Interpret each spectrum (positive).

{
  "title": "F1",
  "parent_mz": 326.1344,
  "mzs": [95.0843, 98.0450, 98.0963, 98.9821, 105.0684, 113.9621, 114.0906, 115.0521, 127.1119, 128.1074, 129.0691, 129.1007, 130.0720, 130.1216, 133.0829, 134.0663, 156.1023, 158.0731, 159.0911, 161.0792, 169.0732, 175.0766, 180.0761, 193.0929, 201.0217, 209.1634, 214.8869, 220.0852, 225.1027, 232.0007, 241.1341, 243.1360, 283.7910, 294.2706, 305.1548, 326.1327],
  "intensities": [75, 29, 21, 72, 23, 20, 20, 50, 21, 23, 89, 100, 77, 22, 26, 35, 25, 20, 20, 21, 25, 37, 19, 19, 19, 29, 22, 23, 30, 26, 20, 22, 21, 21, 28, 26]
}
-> Precursor loses C6H10O4 to 180.0761. Fragments with one fitting formula: 129.0691 C10H9+, 128.1074 C7H14NO+, 98.0963 C6H12N+. It comes off at 8.3 min.

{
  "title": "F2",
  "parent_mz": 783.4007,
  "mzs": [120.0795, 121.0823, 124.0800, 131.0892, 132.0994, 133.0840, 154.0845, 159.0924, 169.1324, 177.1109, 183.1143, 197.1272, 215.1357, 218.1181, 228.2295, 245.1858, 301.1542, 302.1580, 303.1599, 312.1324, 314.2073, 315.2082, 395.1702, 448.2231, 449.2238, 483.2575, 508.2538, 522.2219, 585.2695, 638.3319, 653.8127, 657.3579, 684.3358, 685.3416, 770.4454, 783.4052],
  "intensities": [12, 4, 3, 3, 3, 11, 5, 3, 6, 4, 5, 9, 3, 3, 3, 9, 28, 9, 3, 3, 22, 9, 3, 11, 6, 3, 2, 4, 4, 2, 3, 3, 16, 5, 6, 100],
  "assignment": ["C8H10N+", "", "", "", "", "", "C8H12NO2+", "", "C9H17N2O+", "", "", "", "", "C5H17N5NaO3+", "C14H30NO+", "", "", "", "", "", "", "", "", "", "", "", "", "", "", "", "", "", "", "", "", "C41H56N6NaO8+ precursor"]
}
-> Ion formula probably C41H56N6NaO8+. This ion alone may not settle the call. It comes off at 8.3 min.

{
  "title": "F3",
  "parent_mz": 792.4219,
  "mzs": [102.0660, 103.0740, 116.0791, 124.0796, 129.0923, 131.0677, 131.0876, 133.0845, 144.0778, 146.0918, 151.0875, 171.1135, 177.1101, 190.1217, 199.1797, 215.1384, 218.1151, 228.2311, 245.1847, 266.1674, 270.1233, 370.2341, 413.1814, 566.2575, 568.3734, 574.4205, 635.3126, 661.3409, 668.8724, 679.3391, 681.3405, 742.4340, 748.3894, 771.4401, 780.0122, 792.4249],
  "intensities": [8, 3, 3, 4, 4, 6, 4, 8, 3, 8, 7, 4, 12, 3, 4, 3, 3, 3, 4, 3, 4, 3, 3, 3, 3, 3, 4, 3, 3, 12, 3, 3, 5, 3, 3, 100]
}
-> Fragments with one fitting formula: 116.0791 C4H10N3O+. It comes off at 8.3 min.

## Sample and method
Source: Xenorhabdus
Mass spectrometer: impact
Preparation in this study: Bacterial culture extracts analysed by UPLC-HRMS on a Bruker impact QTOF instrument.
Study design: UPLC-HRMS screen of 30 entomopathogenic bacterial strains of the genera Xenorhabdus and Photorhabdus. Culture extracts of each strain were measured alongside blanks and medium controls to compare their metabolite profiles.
Title: Xenorhabdus Photorhabdus GoetheUni
